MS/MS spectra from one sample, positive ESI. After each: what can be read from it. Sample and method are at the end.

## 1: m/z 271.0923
pico m/z 57.0343, int. 0.039
pico m/z 70.0659, int. 0.080 C4H8N+
pico m/z 84.0814, int. 0.228 C5H10N+
pico m/z 84.9604, int. 0.045
pico m/z 85.0290, int. 0.070 C4H5O2+
pico m/z 87.0445, int. 0.036
pico m/z 97.0289, int. 0.069 C5H5O2+
pico m/z 115.0394, int. 0.041 C5H7O3+
pico m/z 131.9742, int. 0.046
pico m/z 133.0498, int. 0.044 C5H9O4+
pico m/z 134.0603, int. 0.048 C8H8NO+
pico m/z 139.0502, int. 1.000 C6H7N2O2+
pico m/z 140.0343, int. 0.212 C6H6NO3+
pico m/z 140.0535, int. 0.061
pico m/z 143.9744, int. 0.034
pico m/z 152.0707, int. 0.205 C8H10NO2+
pico m/z 157.9900, int. 0.308
pico m/z 173.1286, int. 0.098
pico m/z 174.9001, int. 0.043
pico m/z 176.0008, int. 0.037
pico m/z 176.0945, int. 0.090
pico m/z 185.9851, int. 0.052
pico m/z 203.9954, int. 0.088
pico m/z 217.9745, int. 0.101
pico m/z 219.0758, int. 0.043
pico m/z 227.0849, int. 0.049
pico m/z 248.9000, int. 0.033
pico m/z 271.0920, int. 0.042 precursor
Annotation: Ion C11H15N2O6+, likely [M+H]+ of C11H14N2O6; structure open. Confidence 0.79. RT = 0.4 min.
Possible structures for C11H14N2O6 [M+H]+ (probability): 1 Beta-ribofuranosylpyridin-4-one 3-carboxamide, NC(=O)c1cn(C2OC(CO)C(O)C2O)ccc1=O (0.13); not listed (0.87)

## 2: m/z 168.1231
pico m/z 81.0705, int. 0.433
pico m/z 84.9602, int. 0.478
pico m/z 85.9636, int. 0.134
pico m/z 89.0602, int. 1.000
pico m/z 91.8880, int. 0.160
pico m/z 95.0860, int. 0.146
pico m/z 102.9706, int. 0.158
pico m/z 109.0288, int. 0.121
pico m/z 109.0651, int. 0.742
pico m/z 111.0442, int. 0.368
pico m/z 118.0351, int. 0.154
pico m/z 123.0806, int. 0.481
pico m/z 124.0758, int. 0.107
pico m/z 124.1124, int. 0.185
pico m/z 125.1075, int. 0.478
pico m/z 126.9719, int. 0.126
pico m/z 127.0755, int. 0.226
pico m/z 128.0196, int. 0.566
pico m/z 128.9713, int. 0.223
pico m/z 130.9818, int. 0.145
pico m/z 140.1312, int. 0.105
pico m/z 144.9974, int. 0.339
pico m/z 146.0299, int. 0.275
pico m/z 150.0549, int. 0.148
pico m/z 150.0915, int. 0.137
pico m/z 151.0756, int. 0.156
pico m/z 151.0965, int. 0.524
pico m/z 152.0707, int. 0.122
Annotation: [M+NH4]+ of C6H14O4; best candidate, uncertain: Triethylene glycol, OCCOCCOCCO. Much of the strong signal is not assigned to this ion. RT = 0.4 min

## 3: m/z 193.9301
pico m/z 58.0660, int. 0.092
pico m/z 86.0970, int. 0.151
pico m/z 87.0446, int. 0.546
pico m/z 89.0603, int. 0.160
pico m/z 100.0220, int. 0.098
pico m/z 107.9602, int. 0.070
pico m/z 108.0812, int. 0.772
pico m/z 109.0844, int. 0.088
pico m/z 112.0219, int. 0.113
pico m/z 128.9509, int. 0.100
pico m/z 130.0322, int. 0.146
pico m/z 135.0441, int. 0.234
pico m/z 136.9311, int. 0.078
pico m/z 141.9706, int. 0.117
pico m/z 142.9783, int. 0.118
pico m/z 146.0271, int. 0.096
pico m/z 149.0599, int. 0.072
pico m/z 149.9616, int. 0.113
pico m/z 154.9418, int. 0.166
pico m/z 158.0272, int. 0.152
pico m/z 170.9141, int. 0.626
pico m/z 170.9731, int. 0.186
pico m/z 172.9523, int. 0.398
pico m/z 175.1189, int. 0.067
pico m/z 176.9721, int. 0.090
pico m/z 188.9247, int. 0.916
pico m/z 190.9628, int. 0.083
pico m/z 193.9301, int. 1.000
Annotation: Reads as iron adduct ion (FeC3H5NO3Cl+). Confidence 0.92. RT = 0.4 min

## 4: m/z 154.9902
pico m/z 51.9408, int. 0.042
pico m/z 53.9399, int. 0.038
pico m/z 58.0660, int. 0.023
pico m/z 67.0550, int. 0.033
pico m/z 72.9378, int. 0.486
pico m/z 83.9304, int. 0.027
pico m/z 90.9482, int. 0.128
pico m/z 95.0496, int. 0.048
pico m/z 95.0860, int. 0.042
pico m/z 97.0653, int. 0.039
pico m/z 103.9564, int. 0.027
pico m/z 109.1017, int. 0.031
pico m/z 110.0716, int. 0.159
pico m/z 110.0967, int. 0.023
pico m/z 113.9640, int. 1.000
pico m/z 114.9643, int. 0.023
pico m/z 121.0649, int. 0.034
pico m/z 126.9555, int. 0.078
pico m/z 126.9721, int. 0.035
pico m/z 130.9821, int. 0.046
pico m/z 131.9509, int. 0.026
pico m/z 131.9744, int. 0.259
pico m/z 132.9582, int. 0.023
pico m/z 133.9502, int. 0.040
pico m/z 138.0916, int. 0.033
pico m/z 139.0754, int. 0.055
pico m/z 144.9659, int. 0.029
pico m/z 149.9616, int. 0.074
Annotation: Reads as inorganic or metal-containing ion. Confidence 0.80. RT = 0.5 min

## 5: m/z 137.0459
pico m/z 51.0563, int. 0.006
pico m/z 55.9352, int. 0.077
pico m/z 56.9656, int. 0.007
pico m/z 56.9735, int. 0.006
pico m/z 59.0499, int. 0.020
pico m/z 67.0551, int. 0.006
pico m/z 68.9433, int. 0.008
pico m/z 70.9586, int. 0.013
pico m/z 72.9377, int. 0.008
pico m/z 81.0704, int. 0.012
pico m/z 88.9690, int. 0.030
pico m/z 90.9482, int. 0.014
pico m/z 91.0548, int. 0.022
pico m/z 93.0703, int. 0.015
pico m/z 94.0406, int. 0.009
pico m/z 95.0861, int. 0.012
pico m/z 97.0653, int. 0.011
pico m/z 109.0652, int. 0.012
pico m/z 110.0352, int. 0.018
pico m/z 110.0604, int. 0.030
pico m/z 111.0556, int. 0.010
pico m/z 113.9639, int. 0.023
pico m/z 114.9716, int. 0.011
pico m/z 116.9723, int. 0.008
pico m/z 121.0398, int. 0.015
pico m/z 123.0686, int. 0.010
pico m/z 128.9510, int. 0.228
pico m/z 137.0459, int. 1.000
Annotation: Tentative composition C5H5N4O+. This scan alone may not settle the call. RT = 0.5 min

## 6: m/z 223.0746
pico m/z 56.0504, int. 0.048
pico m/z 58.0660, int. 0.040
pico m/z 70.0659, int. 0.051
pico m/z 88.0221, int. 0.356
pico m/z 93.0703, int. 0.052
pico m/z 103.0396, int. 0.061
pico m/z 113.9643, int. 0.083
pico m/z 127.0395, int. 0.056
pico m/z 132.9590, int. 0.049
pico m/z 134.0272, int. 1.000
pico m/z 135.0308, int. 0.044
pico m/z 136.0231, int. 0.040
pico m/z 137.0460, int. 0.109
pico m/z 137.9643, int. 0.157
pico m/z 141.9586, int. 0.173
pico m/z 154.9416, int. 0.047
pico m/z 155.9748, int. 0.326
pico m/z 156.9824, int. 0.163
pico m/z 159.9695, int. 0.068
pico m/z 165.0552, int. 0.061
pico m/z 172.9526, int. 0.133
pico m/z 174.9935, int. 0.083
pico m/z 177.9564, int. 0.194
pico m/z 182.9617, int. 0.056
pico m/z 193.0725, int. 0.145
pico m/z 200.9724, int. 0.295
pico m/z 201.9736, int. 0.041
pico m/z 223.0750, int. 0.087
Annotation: [M+H]+ of C7H14N2O4S, probably Cystathionine, NC(CCSCC(N)C(=O)O)C(=O)O. Much of the strong signal is not assigned to this ion. RT = 0.5 min

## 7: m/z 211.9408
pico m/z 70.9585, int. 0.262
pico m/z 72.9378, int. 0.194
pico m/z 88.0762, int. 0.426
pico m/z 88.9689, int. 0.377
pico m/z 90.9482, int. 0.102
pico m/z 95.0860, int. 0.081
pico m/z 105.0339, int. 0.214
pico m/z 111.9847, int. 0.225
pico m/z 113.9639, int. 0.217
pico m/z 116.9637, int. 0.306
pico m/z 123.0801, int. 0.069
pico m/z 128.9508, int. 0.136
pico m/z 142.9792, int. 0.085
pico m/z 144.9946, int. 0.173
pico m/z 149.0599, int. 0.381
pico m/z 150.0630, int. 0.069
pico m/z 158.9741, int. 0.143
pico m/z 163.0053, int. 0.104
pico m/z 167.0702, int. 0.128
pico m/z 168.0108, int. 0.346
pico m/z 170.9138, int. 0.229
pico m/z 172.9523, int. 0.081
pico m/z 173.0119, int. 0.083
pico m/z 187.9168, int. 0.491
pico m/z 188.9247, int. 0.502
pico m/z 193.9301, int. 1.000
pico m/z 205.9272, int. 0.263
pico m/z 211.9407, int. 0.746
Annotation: Reads as inorganic or metal-containing ion. Confidence 0.80. RT = 0.5 min

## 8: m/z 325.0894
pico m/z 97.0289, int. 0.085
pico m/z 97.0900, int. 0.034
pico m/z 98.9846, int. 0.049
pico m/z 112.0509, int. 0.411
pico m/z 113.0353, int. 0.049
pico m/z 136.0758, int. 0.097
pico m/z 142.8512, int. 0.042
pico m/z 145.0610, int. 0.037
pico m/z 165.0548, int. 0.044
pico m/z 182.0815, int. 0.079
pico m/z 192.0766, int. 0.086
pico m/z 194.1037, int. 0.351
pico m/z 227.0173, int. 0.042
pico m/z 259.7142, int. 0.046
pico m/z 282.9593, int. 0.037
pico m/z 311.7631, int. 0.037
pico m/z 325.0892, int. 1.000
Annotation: Tentative composition C13H18NaO8+. This scan alone may not settle the call. RT = 0.5 min

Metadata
Source: Homo sapiens
Acquired on: Q Exactive
Study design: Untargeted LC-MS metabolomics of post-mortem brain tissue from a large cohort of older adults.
This injection: material: brain tissue
Data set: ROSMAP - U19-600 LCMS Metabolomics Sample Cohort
Keywords: brain
